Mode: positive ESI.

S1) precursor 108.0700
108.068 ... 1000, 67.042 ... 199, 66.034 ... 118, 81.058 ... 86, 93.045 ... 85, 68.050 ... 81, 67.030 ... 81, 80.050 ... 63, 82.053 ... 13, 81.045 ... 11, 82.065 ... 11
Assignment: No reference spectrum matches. No confident formula. Low-mass fragments fit 93.045 C5H5N2+, 81.045 C4H5N2+, 80.050 C5H6N+, 68.050 C4H6N+, 67.030 C3H3N2+, 66.034 C4H4N+. It comes off at 7.3 min.

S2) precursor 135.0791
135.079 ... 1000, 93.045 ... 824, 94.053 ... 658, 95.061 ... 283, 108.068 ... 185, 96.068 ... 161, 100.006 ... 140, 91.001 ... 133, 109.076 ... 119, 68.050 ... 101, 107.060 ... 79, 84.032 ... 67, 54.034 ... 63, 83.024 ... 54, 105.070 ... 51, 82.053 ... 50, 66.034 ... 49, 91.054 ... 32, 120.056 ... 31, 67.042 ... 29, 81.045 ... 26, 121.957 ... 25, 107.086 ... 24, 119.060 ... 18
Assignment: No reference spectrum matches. No confident formula. Neutral losses: HCN to 108.068. Low-mass fragments fit 107.060 C6H7N2+, 105.070 C8H9+, 95.061 C5H7N2+, 93.045 C5H5N2+, 68.050 C4H6N+, 66.034 C4H4N+. It comes off at 7.3 min.

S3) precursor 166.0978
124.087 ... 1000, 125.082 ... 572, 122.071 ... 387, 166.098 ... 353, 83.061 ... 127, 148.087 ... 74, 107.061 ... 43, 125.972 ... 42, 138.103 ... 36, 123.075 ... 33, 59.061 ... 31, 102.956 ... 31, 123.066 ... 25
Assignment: C8H12N3O+; most likely C8H11N3O as [M+H]+. No structure assigned. (p = 0.88). It comes off at 7.3 min.
Annotated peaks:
83.061 C4H7N2+ (C4H5NO lost)
107.061 C6H7N2+ (C2H5NO lost)
122.071 C6H8N3+ (C2H4O lost)
124.087 C6H10N3+ (C2H2O lost)
148.087 C8H10N3+ (H2O lost)
166.098 C8H12N3O+ precursor
Possible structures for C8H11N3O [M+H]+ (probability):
N-[(2-methylpyrimidin-4-yl)methyl]acetamide, CC(=O)NCc1ccnc(C)n1 0.05
CC(=O)Cc1cnc(C)nc1N (in silico) 0.05
Cc1ncc(CCC=O)c(N)n1 (in silico) 0.03
not listed 0.87

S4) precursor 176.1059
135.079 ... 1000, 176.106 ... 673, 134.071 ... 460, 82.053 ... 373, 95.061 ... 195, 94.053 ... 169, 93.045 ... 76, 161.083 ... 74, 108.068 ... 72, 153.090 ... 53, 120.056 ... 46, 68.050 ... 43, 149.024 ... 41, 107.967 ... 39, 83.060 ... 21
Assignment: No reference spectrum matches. No confident formula. It comes off at 7.3 min.

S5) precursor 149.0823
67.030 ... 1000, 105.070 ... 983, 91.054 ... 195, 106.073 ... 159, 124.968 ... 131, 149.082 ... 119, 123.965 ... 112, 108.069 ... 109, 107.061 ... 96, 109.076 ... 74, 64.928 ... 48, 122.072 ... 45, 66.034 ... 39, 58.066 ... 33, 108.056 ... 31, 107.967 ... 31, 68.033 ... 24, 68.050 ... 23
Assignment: The ion is C7H9N4+. It comes off at 7.3 min.

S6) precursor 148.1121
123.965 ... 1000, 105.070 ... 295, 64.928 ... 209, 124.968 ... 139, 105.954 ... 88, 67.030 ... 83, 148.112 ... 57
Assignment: Tentative composition C10H14N+. This scan alone may not settle the call. Some main peaks are unassigned, so the spectrum may be mixed. It comes off at 7.4 min.

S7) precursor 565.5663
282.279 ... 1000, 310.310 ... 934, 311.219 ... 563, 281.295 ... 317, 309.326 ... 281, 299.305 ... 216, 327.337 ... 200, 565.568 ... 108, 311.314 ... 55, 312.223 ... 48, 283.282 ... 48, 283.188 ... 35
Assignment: [M+H]+ of C36H72N2O2; probably N-[2-(hexadecanoylamino)ethyl]octadecanamide, CCCCCCCCCCCCCCCCCC(=O)NCCNC(=O)CCCCCCCCCCCCCCC or a near isomer. (p = 0.72). It comes off at 7.4 min.
Annotated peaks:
281.295 C18H37N2+
282.279 C18H36NO+
299.305 C18H39N2O+
309.326 C20H41N2+
310.310 C20H40NO+
327.337 C20H43N2O+
565.568 C36H73N2O2+ precursor
Possible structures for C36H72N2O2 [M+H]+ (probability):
N-[2-(hexadecanoylamino)ethyl]octadecanamide, CCCCCCCCCCCCCCCCCC(=O)NCCNC(=O)CCCCCCCCCCCCCCC 0.72
not listed 0.28

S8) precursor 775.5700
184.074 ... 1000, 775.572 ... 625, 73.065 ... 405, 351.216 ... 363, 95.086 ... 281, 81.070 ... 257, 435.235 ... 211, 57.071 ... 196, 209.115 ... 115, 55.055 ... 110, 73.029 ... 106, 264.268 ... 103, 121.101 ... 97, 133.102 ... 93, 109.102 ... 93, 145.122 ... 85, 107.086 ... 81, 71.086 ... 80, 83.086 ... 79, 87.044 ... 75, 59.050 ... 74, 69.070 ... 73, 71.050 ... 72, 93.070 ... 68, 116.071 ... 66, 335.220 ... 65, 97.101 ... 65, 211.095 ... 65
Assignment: Tentative composition C45H80N2O6P+. This scan alone may not settle the call. (p = 0.52). It comes off at 7.4 min.
Annotated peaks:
55.055 C4H7+
57.071 C4H9+
59.050 C3H7O+
69.070 C5H9+
71.050 C4H7O+
71.086 C5H11+
73.029 C3H5O2+
73.065 C4H9O+
81.070 C6H9+
83.086 C6H11+
87.044 C4H7O2+
93.070 C7H9+
95.086 C7H11+
97.101 C7H13+
107.086 C8H11+
109.102 C8H13+
116.071 C5H10NO2+
145.122 C8H17O2+
184.074 C5H15NO4P+
264.268 C18H34N+
775.572 C45H80N2O6P+ precursor

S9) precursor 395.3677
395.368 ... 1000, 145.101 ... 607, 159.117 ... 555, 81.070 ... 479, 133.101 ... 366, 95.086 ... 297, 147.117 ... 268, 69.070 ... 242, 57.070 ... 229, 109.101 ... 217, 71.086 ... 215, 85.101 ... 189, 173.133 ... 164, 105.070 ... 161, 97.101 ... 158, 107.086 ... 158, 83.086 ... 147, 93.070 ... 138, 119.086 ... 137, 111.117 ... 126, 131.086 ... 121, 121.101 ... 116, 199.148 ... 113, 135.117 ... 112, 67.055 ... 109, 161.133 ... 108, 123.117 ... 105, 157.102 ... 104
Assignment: C29H47+; most likely C29H50O2 as [M+H-2H2O]+. No structure assigned. Likely class: Steroids and steroid derivatives. (p = 0.86). It comes off at 7.4 min.
Annotated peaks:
57.070 C4H9+
67.055 C5H7+
69.070 C5H9+
71.086 C5H11+
81.070 C6H9+
83.086 C6H11+
85.101 C6H13+
93.070 C7H9+
95.086 C7H11+
97.101 C7H13+
105.070 C8H9+
107.086 C8H11+
109.101 C8H13+
111.117 C8H15+
119.086 C9H11+
123.117 C9H15+
131.086 C10H11+
135.117 C10H15+
145.101 C11H13+
147.117 C11H15+
157.102 C12H13+
159.117 C12H15+
161.133 C12H17+
173.133 C13H17+
199.148 C15H19+
395.368 C29H47+ precursor

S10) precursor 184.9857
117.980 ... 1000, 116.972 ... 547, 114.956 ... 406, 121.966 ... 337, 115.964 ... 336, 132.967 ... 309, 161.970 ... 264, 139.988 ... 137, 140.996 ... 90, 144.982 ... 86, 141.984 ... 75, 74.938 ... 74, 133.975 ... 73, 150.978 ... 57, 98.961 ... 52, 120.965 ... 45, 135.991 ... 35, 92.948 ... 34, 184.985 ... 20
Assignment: Likely inorganic or metal-containing ion. (p = 0.80). It comes off at 7.5 min.

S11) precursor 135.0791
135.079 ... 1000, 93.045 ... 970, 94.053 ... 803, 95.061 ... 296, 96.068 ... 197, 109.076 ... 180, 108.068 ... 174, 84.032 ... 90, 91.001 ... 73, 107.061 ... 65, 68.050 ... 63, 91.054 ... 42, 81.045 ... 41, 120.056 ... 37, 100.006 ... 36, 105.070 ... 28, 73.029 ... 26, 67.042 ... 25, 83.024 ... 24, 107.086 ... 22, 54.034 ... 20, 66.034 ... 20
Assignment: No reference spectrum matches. No confident formula. Neutral losses: HCN to 108.068. Low-mass fragments fit 107.061 C6H7N2+, 95.061 C5H7N2+, 93.045 C5H5N2+, 68.050 C4H6N+. It comes off at 7.5 min.

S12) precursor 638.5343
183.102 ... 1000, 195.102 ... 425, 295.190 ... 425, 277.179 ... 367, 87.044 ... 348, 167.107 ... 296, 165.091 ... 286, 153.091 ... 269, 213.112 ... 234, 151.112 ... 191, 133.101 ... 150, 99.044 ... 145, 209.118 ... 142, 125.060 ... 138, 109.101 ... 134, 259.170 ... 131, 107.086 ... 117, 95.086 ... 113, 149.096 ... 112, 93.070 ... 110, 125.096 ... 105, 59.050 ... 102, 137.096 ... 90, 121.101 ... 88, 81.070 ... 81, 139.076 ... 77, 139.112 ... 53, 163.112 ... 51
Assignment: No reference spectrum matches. Ranked ion formulas (unconfirmed): C38H72NO6+ (100% of fragment height). Top candidate: [M+NH4]+ of C38H68O6. Assuming C38H72NO6+: fragment formulas: 295.190 C17H27O4+, 277.179 C17H25O3+, 259.170 C17H23O2+, 213.112 C11H17O4+, 209.118 C12H17O3+, 195.102 C11H15O3+, 183.102 C10H15O3+, 167.107 C10H15O2+, 165.091 C10H13O2+, 163.112 C11H15O+, 153.091 C9H13O2+, 151.112 C10H15O+, 149.096 C10H13O+, 139.112 C9H15O+, 139.076 C8H11O2+, 137.096 C9H13O+, 125.060 C7H9O2+, 109.101 C8H13+, 107.086 C8H11+, 99.044 C5H7O2+, 95.086 C7H11+, 93.070 C7H9+, 87.044 C4H7O2+, 81.070 C6H9+, 59.050 C3H7O+. It comes off at 7.5 min.

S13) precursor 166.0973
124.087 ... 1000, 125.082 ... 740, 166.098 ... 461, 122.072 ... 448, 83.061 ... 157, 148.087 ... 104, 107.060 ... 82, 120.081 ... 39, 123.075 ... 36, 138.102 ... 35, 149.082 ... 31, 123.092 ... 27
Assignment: C8H12N3O+; most likely C8H11N3O as [M+H]+. No structure assigned. (p = 0.88). It comes off at 7.6 min.
Annotated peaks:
83.061 C4H7N2+ (C4H5NO lost)
107.060 C6H7N2+ (C2H5NO lost)
122.072 C6H8N3+ (C2H4O lost)
124.087 C6H10N3+ (C2H2O lost)
148.087 C8H10N3+ (H2O lost)
166.098 C8H12N3O+ precursor
Possible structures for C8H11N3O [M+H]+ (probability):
N-[(2-methylpyrimidin-4-yl)methyl]acetamide, CC(=O)NCc1ccnc(C)n1 0.05
CC(=O)Cc1cnc(C)nc1N (in silico) 0.05
Cc1ncc(CCC=O)c(N)n1 (in silico) 0.03
not listed 0.87

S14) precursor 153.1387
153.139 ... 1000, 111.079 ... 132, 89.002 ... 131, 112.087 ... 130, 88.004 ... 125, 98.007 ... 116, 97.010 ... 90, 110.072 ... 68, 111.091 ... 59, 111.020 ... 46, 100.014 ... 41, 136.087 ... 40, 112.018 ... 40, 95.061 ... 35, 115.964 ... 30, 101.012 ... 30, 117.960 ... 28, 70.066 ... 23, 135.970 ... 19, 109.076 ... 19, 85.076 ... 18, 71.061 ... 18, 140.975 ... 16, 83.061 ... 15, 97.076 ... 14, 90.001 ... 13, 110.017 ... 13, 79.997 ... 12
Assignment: The ion is C9H17N2+. This scan alone may not settle the call. It comes off at 7.6 min.

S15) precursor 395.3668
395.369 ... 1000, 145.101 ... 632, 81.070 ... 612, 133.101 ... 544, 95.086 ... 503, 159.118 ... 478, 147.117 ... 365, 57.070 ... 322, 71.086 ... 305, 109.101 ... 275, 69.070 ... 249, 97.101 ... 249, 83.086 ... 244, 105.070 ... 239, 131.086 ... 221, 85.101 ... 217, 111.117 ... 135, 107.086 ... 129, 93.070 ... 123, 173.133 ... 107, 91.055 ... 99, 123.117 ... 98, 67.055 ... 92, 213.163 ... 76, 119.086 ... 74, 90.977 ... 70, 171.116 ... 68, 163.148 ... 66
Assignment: C29H47+; most likely C29H50O2 as [M+H-2H2O]+. No structure assigned. Likely class: Steroids and steroid derivatives. (p = 0.85). It comes off at 7.6 min.
Annotated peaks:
57.070 C4H9+
67.055 C5H7+
69.070 C5H9+
71.086 C5H11+
81.070 C6H9+
83.086 C6H11+
85.101 C6H13+
91.055 C7H7+
93.070 C7H9+
95.086 C7H11+
97.101 C7H13+
105.070 C8H9+
107.086 C8H11+
109.101 C8H13+
111.117 C8H15+
119.086 C9H11+
123.117 C9H15+
131.086 C10H11+
145.101 C11H13+
147.117 C11H15+
159.118 C12H15+
163.148 C12H19+
171.116 C13H15+
173.133 C13H17+
213.163 C16H21+
395.369 C29H47+ precursor

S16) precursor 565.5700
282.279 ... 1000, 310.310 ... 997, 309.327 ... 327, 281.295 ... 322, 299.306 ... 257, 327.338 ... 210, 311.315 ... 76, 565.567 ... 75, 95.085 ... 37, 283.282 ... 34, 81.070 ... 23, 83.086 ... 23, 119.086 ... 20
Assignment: [M+H]+ of C36H72N2O2; probably N-[2-(hexadecanoylamino)ethyl]octadecanamide, CCCCCCCCCCCCCCCCCC(=O)NCCNC(=O)CCCCCCCCCCCCCCC or a near isomer. Likely class: Fatty Acyls. (p = 0.73). It comes off at 7.7 min.
Annotated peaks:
281.295 C18H37N2+
282.279 C18H36NO+
299.306 C18H39N2O+
309.327 C20H41N2+
310.310 C20H40NO+
327.338 C20H43N2O+
565.567 C36H73N2O2+ precursor
Possible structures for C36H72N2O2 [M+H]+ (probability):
N-[2-(hexadecanoylamino)ethyl]octadecanamide, CCCCCCCCCCCCCCCCCC(=O)NCCNC(=O)CCCCCCCCCCCCCCC 0.73
not listed 0.27

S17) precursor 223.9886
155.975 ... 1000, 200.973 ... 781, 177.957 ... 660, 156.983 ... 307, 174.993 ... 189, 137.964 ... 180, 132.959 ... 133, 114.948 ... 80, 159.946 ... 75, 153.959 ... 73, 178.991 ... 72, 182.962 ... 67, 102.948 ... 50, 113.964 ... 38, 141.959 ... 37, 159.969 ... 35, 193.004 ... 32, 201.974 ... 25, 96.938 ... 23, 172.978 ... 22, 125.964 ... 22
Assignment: Likely inorganic or metal-containing ion. (p = 0.80). It comes off at 7.7 min.

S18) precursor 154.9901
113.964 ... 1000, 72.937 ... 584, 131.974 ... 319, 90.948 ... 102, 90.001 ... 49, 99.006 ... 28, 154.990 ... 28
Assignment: Likely inorganic or metal-containing ion. (p = 0.80). It comes off at 7.7 min.

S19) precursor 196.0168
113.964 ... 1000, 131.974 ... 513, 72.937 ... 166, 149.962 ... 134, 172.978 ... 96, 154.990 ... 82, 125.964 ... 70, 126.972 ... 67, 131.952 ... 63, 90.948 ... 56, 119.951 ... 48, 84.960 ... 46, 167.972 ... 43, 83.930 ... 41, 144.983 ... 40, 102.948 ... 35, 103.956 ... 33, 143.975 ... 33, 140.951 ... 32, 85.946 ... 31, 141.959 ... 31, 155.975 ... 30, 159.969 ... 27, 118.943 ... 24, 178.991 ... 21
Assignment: Likely inorganic or metal-containing ion. (p = 0.80). It comes off at 7.7 min.

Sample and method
Source: Homo sapiens
Mass spectrometer: Q Exactive
Sample metadata: material: oral cavity; method: C18 positive ESI, Q Exactive; extract: ethanol-water (9:1); clinical group: healthy
Data set: Amerindians UrbanizationGradient
Tags: feces, urine, skin, urban
Accession: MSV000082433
